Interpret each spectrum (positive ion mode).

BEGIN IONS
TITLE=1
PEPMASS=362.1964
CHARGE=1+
69.9612 2
71.0496 6 C4H7O+
166.1842 2
215.0707 73 C13H11O3+
216.0737 10
229.1223 5 C15H17O2+
239.1068 8
257.1177 100 C16H17O3+
258.1202 12
267.2607 2
285.1140 3
END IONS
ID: Likely formula C20H24O5 ([M+NH4]+, ion C20H28NO5+). Confidence 0.85. Retention 288 s.
Chance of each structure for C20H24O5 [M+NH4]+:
  CC(C)=CCC(OC(=O)C(C)C)c1coc(-c2cc(O)ccc2O)c1: 0.10
  not listed: 0.90

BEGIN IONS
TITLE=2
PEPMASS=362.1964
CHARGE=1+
71.0496 7 C4H7O+
187.0759 3
215.0707 77 C13H11O3+
216.0739 22
229.1226 4
233.0808 3
239.1071 7
240.1106 3
257.1175 100 C16H17O3+
258.1210 41
259.1229 2
285.1127 3
END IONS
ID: Likely formula C20H24O5 ([M+NH4]+, ion C20H28NO5+). Confidence 0.85. Retention 288 s.
Chance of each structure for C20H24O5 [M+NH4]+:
  CC(C)=CCC(OC(=O)C(C)C)c1coc(-c2cc(O)ccc2O)c1: 0.10
  not listed: 0.90

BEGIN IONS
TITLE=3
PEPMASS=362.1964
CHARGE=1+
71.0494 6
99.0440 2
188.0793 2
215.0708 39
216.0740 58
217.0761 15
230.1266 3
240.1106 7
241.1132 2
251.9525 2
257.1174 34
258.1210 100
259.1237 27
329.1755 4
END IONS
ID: The ion is C20H28NO5+. This scan alone may not settle the call. Some main peaks are unassigned, so the spectrum may be mixed. Retention 288 s.

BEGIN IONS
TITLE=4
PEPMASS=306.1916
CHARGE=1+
55.0547 14 C4H7+
59.0497 12 C3H7O+
69.0703 13 C5H9+
73.0651 35 C4H9O+
95.0856 22 C7H11+
97.0649 39 C6H9O+
99.0446 16 C5H7O2+
101.0598 16 C5H9O2+
107.9666 19
109.1017 12 C8H13+
111.0808 16 C7H11O+
113.0599 49 C6H9O2+
115.0764 22 C6H11O2+
123.0807 25
137.0969 13 C9H13O+
139.0756 20 C8H11O2+
169.0863 19
219.1384 15
257.2679 27
263.0917 100
264.0956 66
289.1067 15
END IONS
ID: Likely formula C14H24O6 ([M+NH4]+, ion C14H28NO6+). This scan alone may not settle the call. Confidence 0.74. Retention 290 s.

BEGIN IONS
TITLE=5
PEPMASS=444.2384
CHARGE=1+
203.1068 3
241.1225 7 C16H17O2+
269.1173 4 C17H17O3+
270.1241 2
271.1318 2
284.1781 4
285.1487 8 C18H21O3+
297.1482 7 C19H21O3+
311.1648 24 C20H23O3+
312.1723 100 C20H24O3+•
313.1758 12
330.1807 3
391.1902 8 C25H27O4+ (loss of 2 H2O + NH3)
409.2011 6 C25H29O5+ (loss of H2O + NH3)
END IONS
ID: Likely formula C25H30O6 ([M+NH4]+, ion C25H34NO6+). Confidence 0.81. Retention 291 s.

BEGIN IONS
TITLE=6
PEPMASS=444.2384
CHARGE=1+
227.1063 3
241.1229 11 C16H17O2+
242.1262 4
269.1176 5 C17H17O3+
270.1257 4
271.1295 2
284.1780 2
285.1501 8
297.1494 8 C19H21O3+
298.1512 3
311.1646 25 C20H23O3+
312.1720 100 C20H24O3+•
313.1759 41
314.1791 3
330.1803 3
339.1602 2
391.1901 8 C25H27O4+ (loss of 2 H2O + NH3)
392.1933 4
409.2005 4
END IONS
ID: Likely formula C25H30O6 ([M+NH4]+, ion C25H34NO6+). Confidence 0.80. Retention 291 s.

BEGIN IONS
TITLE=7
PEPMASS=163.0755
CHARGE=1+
105.0337 100 C7H5O+ (loss of C3H6O)
116.0706 17
121.1015 4
163.0756 46 precursor
END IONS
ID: Likely formula C10H10O2 ([M+H]+, ion C10H11O2+). Confidence 0.90. Retention 292 s.
Chance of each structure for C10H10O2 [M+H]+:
  Allyl benzoate, C=CCOC(=O)c1ccccc1: 0.13
  Benzoylacetone, CC(=O)CC(=O)c1ccccc1: 0.10
  1-(7-methoxycyclohepta-1,3,4,6-tetraen-1-yl)ethanone, COC1=CC=C=CC=C1C(C)=O: 0.04
  not listed: 0.73

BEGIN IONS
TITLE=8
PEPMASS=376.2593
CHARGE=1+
52.0080 1
57.0704 3 C4H9+ from *C(C)(C)C
209.1290 5 C11H17N2O2+
275.1764 2 C16H23N2O2+ from *c1cc(NC(=O)C(C)(C)C)cc(NC(=O)C(C)(C)C)c1
292.2025 5 C16H26N3O2+ from *Nc1cc(NC(=O)C(C)(C)C)cc(NC(=O)C(C)(C)C)c1
293.1859 10 C16H25N2O3+ (loss of C5H9N)
302.1869 13 C17H24N3O2+ (loss of C4H10O)
358.2492 2 C21H32N3O2+ (loss of H2O)
376.2599 100 precursor
END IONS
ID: Likely CC(C)(C)C(=O)Nc1cc(NC(=O)C(C)(C)C)cc(NC(=O)C(C)(C)C)c1 (C21H33N3O3, [M+H]+). Confidence 0.76. Retention 293 s.
Chance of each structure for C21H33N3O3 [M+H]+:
  CC(C)(C)C(=O)Nc1cc(NC(=O)C(C)(C)C)cc(NC(=O)C(C)(C)C)c1: 0.76
  not listed: 0.24

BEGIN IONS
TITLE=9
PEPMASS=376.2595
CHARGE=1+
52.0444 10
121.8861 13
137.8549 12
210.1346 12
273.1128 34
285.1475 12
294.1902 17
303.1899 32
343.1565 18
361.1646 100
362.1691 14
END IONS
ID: The ion is C21H34N3O3+. This scan alone may not settle the call. Some main peaks are unassigned, so the spectrum may be mixed. Retention 295 s.

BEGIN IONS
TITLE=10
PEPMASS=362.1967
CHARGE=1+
71.0493 7 C4H7O+
97.0648 16 C6H9O+
99.0441 9 C5H7O2+
101.0600 7 C5H9O2+
107.9671 19
109.0653 5 C7H9O+
111.0808 5 C7H11O+
115.0753 5 C6H11O2+
123.0806 5
163.0748 5 C10H11O2+
164.0779 6
215.0708 40 C13H11O3+
233.0811 100 C13H13O4+
234.0854 7
239.1063 5
243.1015 15 C15H15O3+
257.1167 23
275.1286 12 C16H19O4+ (loss of C4H9NO)
285.1125 13 C17H17O4+ (loss of C3H11NO)
285.1491 5 C18H21O3+ (loss of C2H7NO2)
289.1062 6
303.1242 21 C17H19O5+ (loss of C3H9N)
END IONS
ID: Likely formula C20H24O5 ([M+NH4]+, ion C20H28NO5+). Confidence 0.70. Retention 295 s.

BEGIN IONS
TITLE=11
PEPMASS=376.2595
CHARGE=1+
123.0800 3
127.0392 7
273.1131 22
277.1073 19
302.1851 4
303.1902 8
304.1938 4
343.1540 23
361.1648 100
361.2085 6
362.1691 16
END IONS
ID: The ion is C21H34N3O3+. This scan alone may not settle the call. Some main peaks are unassigned, so the spectrum may be mixed. Retention 295 s.

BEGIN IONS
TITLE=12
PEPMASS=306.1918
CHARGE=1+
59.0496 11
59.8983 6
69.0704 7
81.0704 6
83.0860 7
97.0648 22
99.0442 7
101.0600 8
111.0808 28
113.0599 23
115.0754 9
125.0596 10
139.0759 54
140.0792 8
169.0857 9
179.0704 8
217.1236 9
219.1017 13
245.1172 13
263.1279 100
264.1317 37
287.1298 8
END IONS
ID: Ion formula probably C14H28NO6+. This scan alone may not settle the call. Some main peaks are unassigned, so the spectrum may be mixed. Retention 296 s.

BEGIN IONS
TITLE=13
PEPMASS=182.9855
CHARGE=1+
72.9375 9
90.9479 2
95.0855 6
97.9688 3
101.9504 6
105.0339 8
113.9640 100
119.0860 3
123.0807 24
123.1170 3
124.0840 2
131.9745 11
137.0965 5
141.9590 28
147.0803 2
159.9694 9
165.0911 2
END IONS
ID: Likely inorganic or metal-containing ion. Confidence 0.80. Retention 297 s.

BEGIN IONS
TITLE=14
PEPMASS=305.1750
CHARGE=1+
83.0859 5 C6H11+
93.0698 4
97.0649 5 C6H9O+
111.0807 30 C7H11O+
113.0597 4 C6H9O2+
125.0599 5 C7H9O2+
139.0759 36 C8H11O2+
167.1060 4
169.0858 4
179.0699 3
191.0693 5
199.1119 3
207.0655 4
217.0853 3
217.1227 12 C14H17O2+ (loss of C4H8O2)
219.1025 3
227.1071 6 C15H15O2+ (loss of C3H10O2)
245.1176 9 C15H17O3+ (loss of C3H8O)
263.1281 100 C15H19O4+ (loss of C3H6)
264.1323 8
277.1786 4
305.1746 13 precursor
END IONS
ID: Ion formula probably C18H25O4+. Confidence 0.88. Retention 297 s.

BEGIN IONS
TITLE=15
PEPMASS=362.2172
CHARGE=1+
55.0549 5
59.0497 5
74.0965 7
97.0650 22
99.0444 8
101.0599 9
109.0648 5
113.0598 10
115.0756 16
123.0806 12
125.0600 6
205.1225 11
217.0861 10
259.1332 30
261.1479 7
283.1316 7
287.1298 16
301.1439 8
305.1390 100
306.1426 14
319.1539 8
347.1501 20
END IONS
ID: Ion formula probably C17H32NO7+. This scan alone may not settle the call. Some main peaks are unassigned, so the spectrum may be mixed. Retention 298 s.

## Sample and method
Source: Homo sapiens
Acquired on: Q Exactive
Preparation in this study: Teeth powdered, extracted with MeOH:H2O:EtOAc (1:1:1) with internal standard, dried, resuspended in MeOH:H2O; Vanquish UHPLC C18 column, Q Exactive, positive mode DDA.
Treatment: peroxymonosulfate bleaching
Method: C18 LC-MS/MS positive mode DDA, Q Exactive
Material: tooth crown (enamel and dentin)
Project: phase 3 300 human teeth samples
